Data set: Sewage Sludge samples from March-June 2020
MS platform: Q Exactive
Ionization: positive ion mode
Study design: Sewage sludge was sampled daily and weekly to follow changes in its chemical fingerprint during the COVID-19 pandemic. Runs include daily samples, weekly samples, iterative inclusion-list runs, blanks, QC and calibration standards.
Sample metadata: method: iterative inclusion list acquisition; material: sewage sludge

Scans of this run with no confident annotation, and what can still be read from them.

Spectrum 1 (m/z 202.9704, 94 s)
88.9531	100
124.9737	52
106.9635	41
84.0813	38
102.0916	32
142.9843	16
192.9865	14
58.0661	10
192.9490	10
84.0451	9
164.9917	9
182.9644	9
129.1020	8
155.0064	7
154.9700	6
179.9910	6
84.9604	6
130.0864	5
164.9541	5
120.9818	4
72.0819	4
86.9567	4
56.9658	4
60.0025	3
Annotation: Unknown.

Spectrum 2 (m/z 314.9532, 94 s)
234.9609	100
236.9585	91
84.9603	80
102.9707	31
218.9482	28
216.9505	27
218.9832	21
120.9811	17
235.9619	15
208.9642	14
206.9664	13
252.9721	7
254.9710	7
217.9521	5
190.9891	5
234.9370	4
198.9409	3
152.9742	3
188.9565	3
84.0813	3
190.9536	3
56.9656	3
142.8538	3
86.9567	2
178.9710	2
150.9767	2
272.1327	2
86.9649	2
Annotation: Reads as inorganic or metal-containing ion.

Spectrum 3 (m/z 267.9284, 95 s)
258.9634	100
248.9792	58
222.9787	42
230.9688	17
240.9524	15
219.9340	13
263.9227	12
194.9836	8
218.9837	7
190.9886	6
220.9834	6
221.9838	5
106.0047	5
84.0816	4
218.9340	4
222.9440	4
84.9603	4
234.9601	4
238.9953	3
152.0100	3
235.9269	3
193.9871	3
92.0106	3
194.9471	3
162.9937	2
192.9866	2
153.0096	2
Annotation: Reads as inorganic or metal-containing ion.

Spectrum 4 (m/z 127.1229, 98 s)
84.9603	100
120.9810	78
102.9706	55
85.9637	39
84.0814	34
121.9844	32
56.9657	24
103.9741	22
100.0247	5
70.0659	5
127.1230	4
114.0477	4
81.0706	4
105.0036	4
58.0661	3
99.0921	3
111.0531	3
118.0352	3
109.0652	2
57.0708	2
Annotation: Ion formula probably C7H15N2+. This spectrum alone may not be enough to confirm it. Much of the strong signal is not assigned to this ion.

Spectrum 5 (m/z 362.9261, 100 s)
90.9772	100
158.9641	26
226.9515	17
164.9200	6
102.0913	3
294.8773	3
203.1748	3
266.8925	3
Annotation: Likely salt cluster ion: C5H5O10Na6+.

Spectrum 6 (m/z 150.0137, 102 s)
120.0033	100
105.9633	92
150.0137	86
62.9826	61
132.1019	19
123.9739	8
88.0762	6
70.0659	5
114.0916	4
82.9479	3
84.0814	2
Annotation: Precursor loses CH2O to 120.0033.

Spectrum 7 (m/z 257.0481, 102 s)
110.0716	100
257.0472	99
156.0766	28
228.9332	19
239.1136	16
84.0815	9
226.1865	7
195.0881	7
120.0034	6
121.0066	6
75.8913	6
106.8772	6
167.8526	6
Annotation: Unknown.

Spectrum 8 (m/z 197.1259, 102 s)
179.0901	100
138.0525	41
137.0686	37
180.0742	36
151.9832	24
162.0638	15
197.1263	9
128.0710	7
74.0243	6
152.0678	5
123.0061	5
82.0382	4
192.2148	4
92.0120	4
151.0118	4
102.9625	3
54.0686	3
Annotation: The ion is C8H18N2NaO2+. This ion alone may not settle the call.
